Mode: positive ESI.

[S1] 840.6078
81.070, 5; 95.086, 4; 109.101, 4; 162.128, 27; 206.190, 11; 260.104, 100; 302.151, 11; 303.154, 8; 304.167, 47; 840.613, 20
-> Ion formula probably C41H87NNaO14+. This ion alone may not settle the call. Eluted at 5.7 min.
Fragment ions: m/z 81.070 C6H9+ | m/z 95.086 C7H11+ | m/z 162.128 C11H16N+

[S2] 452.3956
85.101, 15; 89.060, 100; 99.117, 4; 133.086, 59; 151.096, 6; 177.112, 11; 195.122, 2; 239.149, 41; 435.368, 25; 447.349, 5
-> Likely CCCCCCCCCCCCCCOCCOCCOCCOCCOCCO or a close isomer (C24H50O6, [M+NH4]+). Eluted at 5.7 min.
Structure candidates for C24H50O6 [M+NH4]+, most likely first: 0.74 CCCCCCCCCCCCCCOCCOCCOCCOCCOCCO | 0.26 something else
Fragment ions: m/z 85.101 C6H13+ | m/z 151.096 C6H15O4+ | m/z 239.149 C10H23O6+ | m/z 435.368 C24H51O6+

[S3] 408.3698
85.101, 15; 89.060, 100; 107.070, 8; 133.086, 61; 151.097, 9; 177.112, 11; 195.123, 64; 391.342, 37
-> Tentatively 2-[2-[2-(2-tetradecoxyethoxy)ethoxy]ethoxy]ethanol, CCCCCCCCCCCCCCOCCOCCOCCOCCO or a related isomer (C22H46O5, [M+NH4]+). Eluted at 5.7 min.
Structure candidates for C22H46O5 [M+NH4]+, most likely first: 0.69 2-[2-[2-(2-tetradecoxyethoxy)ethoxy]ethoxy]ethanol, CCCCCCCCCCCCCCOCCOCCOCCOCCO | 0.31 something else
Fragment ions: m/z 85.101 C6H13+ | m/z 107.070 C4H11O3+ | m/z 151.097 C6H15O4+ | m/z 195.123 C8H19O5+ | m/z 391.342 C22H47O5+

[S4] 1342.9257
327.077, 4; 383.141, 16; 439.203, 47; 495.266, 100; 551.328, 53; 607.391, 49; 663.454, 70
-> Composition C84H130NO8P2+; not identified further. This ion alone may not settle the call. Some main peaks are unassigned, so the spectrum may be mixed. Eluted at 5.9 min.

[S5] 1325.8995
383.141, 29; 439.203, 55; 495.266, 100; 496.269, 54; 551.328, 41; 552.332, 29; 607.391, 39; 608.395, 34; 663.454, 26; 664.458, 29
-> [2M+H]+ of C42H63O4P, probably Tris(2,4-di-tert-butylphenyl)phosphate, CC(C)(C)c1ccc(OP(=O)(Oc2ccc(C(C)(C)C)cc2C(C)(C)C)Oc2ccc(C(C)(C)C)cc2C(C)(C)C)c(C(C)(C)C)c1. This ion alone may not settle the call. Eluted at 5.9 min.

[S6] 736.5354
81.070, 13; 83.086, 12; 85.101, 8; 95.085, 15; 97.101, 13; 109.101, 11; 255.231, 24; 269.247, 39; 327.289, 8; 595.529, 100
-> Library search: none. Candidate ion formulas, none certain: C42H74NO9+, score 0.16. Fragments with one fitting formula: 97.101 C7H13+, 85.101 C6H13+, 83.086 C6H11+. Eluted at 6.0 min.

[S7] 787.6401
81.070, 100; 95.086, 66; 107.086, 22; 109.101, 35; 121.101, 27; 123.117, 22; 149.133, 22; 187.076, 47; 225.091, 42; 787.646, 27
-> Ion C56H83O2+, likely [M+H]+ of C56H82O2; structure open. Eluted at 6.0 min.
Structure candidates for C56H82O2 [M+H]+, most likely first: 0.16 beta-dihydromenaquinone-9, CC(C)=CCCC(C)=CCCC(C)=CCCC(C)=CCCC(C)=CCCC(C)=CCCC(C)=CCCC(C)CCCC(C)=CCC1=C(C)C(=O)c2ccccc2C1=O | 0.84 something else
Fragment ions: m/z 81.070 C6H9+ | m/z 95.086 C7H11+ | m/z 107.086 C8H11+ | m/z 109.101 C8H13+ | m/z 121.101 C9H13+ | m/z 123.117 C9H15+ | m/z 149.133 C11H17+ | m/z 187.076 C12H11O2+ | m/z 225.091 C15H13O2+ | m/z 787.646 C56H83O2+ precursor

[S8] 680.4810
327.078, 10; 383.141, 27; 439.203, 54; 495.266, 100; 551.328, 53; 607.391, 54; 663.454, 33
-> [M+NH4]+ of C42H63O4P, probably Tris(2,4-di-tert-butylphenyl)phosphate, CC(C)(C)c1ccc(OP(=O)(Oc2ccc(C(C)(C)C)cc2C(C)(C)C)Oc2ccc(C(C)(C)C)cc2C(C)(C)C)c(C(C)(C)C)c1. Eluted at 6.0 min.
Structure candidates for C42H63O4P [M+NH4]+, most likely first: 0.84 Tris(2,4-di-tert-butylphenyl)phosphate, CC(C)(C)c1ccc(OP(=O)(Oc2ccc(C(C)(C)C)cc2C(C)(C)C)Oc2ccc(C(C)(C)C)cc2C(C)(C)C)c(C(C)(C)C)c1 | 0.16 something else
Fragment ions: m/z 383.141 C22H24O4P+ | m/z 439.203 C26H32O4P+ | m/z 495.266 C30H40O4P+ | m/z 551.328 C34H48O4P+ | m/z 607.391 C38H56O4P+ | m/z 663.454 C42H64O4P+

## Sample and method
MS platform: Q-Exactive
Study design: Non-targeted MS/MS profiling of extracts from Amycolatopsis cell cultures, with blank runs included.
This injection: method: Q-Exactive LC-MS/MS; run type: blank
Study: Amycolatopsis Extracts
Repository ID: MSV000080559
